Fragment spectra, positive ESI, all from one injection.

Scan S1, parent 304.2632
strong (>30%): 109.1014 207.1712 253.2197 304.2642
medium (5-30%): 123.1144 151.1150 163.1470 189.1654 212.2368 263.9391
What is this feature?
A weak lead: FA 18:1 amide, C18H35NO, [M+Na]+. Another ion of the same compound would help confirm this. Retention time: 562 s.
Fragment ions: 109.1014 = C8H13+; 207.1712 = C12H24NaO+ loss of C6H11N; 212.2368 = C14H30N+ loss of C4H5NaO; 304.2642 = precursor

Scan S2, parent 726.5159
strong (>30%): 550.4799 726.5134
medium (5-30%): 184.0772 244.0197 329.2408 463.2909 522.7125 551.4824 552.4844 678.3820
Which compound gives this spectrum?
Likely formula C38H73NO10 ([M+Na]+, ion C38H73NNaO10+). Class: Sphingolipids. Another ion of the same compound would help confirm this. Retention time: 657 s.
Fragment ions: 184.0772 = C12H10NO+; 550.4799 = C32H65NNaO4+; 726.5134 = precursor

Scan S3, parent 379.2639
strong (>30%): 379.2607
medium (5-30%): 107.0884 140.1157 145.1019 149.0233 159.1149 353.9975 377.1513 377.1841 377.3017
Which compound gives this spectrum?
Tentative composition C24H36NaO2+. Another ion of the same compound would help confirm this. Retention time: 659 s.

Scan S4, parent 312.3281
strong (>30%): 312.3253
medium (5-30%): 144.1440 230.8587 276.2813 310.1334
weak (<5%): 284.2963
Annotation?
Tentative composition C20H42NO+. A better scan would help confirm this. Retention time: 677 s.

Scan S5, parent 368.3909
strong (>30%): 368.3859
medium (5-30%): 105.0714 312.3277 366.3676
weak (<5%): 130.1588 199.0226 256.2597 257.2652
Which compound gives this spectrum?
Likely formula C24H49NO ([M+H]+, ion C24H50NO+). Retention time: 765 s.

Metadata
Source: Cyanobacteria
MS platform: maXis
Preparation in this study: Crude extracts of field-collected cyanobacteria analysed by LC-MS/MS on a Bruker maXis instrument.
This injection: method: maXis LC-MS/MS; material: field-collected marine cyanobacteria crude extract
Title: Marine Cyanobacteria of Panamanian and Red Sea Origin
Tags: cyanobacteria
